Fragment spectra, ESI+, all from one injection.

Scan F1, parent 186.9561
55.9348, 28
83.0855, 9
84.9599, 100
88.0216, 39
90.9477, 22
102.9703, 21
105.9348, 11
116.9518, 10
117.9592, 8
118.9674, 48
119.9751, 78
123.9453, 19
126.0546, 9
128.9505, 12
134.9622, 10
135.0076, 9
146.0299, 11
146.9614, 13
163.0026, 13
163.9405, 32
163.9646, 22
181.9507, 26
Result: Reads as inorganic or metal-containing ion. Eluted at 280 s.

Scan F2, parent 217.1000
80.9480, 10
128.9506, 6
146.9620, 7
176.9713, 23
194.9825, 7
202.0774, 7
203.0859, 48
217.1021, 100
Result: Ion formula probably C17H13+. The call may need more than this one scan. Eluted at 258 s.

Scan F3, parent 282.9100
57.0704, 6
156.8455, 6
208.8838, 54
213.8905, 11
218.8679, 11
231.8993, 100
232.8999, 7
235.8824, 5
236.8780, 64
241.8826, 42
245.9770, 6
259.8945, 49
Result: Reads as inorganic or metal-containing ion. Eluted at 428 s.

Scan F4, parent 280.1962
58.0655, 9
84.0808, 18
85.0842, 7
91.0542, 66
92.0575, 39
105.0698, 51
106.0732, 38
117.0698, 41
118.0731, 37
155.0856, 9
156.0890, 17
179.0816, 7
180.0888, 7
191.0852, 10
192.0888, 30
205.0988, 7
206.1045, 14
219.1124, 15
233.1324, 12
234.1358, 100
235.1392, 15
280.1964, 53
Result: Ion formula probably C20H24N+. The selected precursor is its M+2 isotope peak. Eluted at 261 s.

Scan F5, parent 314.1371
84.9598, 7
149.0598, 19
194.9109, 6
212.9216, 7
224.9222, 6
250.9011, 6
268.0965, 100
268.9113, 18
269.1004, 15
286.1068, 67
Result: Mass differences fit C2H4 to 286.1068, C2H6O to 268.0965. Candidate ion formulas, none certain: C18H20NO4+ 0.64. Eluted at 410 s.

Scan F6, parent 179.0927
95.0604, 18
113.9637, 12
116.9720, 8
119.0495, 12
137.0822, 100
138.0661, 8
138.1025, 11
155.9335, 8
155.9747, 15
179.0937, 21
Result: Mass differences fit C2H2O to 137.0822. Likely formula C8H10N4O ([M+H]+, ion C8H11N4O+). Eluted at 533 s.

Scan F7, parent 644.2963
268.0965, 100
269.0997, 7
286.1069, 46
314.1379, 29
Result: Ion formula probably C36H42N3O8+. Another ion of the same compound would help confirm this. Eluted at 320 s.

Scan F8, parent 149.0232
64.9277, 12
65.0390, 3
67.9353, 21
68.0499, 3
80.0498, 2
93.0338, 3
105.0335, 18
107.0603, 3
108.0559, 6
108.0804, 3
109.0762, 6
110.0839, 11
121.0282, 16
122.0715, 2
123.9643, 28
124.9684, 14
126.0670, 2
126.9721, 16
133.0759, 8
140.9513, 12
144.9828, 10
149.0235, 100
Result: Mass differences fit CO to 121.0282, CO2 to 105.0335. The ion is C8H5O3+. Eluted at 530 s.

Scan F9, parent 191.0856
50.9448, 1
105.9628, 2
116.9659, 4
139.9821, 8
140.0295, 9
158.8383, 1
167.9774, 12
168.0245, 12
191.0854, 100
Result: The ion is C15H11+. May be an in-source fragment. Eluted at 260 s.

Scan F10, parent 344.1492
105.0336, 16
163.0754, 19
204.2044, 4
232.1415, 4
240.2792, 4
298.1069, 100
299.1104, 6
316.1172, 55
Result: Mass differences fit C2H4 to 316.1172, C2H6O to 298.1069. Candidate ion formulas, none certain: C19H22NO5+ 0.80. The first would be C19H21NO5 as [M+H]+. Eluted at 292 s.

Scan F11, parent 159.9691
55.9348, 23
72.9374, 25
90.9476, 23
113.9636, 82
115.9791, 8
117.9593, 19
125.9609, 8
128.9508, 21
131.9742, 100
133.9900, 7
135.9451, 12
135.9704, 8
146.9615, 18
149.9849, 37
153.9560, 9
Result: Reads as inorganic or metal-containing ion. Eluted at 306 s.

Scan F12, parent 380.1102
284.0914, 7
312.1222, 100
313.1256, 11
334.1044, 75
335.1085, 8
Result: Mass differences fit CH2O2 to 334.1044. Likely formula C19H19NO6 ([M+Na]+, ion C19H19NNaO6+). Another ion of the same compound would help confirm this. Eluted at 256 s.

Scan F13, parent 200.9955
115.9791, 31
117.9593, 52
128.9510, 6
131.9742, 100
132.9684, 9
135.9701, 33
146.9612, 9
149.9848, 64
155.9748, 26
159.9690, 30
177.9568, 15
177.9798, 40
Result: Reads as inorganic or metal-containing ion. Eluted at 508 s.

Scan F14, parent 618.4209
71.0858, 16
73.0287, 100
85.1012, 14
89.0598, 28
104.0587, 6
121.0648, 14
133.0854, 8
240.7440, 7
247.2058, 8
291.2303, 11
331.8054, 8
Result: Ion formula probably C32H60NO10+. Eluted at 433 s.
Ranked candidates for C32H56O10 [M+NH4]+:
  CCCCCCCCCc1ccc(OCCOCCOCCOCCOCCOCCOCCOCCOC=O)cc1 (in silico), p=0.10
  CCCCCCCCCc1ccc(OCCOCCOCCOCCOCCOCCOCCOCCC(=O)O)cc1, p=0.04
  something else, p=0.86

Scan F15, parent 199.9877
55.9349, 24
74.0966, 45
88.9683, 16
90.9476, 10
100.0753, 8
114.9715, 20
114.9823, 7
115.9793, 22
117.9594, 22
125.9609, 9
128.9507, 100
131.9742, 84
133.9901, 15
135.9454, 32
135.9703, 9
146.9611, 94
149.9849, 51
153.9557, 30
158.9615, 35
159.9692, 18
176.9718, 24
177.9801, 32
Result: Reads as inorganic or metal-containing ion. Eluted at 383 s.

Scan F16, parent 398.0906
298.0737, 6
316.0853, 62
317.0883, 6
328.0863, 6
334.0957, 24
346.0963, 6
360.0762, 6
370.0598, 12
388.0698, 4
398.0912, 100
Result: Mass differences fit C2H4 to 370.0598. Candidate ion formulas, none certain: C17H20NO8S+ 0.43. Eluted at 318 s.

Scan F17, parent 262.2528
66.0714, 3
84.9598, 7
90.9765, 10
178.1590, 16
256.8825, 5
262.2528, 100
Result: Likely formula C18H31N ([M+H]+, ion C18H32N+). Eluted at 298 s.

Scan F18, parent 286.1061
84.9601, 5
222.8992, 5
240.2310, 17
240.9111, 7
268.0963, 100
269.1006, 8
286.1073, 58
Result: Mass differences fit H2O to 268.0963. Candidate ion formulas, none certain: C9H21NO7P+ 0.30. Eluted at 296 s.

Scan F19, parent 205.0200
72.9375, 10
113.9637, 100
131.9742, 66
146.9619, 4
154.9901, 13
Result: Reads as inorganic or metal-containing ion. Eluted at 311 s.

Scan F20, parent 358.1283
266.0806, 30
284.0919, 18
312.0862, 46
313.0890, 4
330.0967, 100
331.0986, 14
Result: Mass differences fit C2H4 to 330.0967, C2H6O to 312.0862. Likely formula C19H19NO6 ([M+H]+, ion C19H20NO6+). Eluted at 256 s.
Ranked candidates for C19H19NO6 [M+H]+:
  CCOC(=O)c1cn2c(cc1=O)-c1cc3c(cc1CC2)OCC(O)CO3, p=0.10
  something else, p=0.90

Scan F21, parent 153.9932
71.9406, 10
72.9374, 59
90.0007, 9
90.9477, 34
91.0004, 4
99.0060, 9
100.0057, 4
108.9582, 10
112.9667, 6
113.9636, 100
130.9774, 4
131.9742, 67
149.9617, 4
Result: Reads as inorganic or metal-containing ion. Eluted at 441 s.

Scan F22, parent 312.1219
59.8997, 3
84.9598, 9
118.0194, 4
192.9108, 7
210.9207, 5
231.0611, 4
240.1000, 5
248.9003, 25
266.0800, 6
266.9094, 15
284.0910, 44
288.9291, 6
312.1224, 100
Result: Mass differences fit C2H4 to 284.0910, C2H6O to 266.0800. The ion is C18H18NO4+. Eluted at 257 s.

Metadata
Mass spectrometer: Q Exactive
Material: standard mix
Run type: standard
Title: SEED - Saliva Dataset
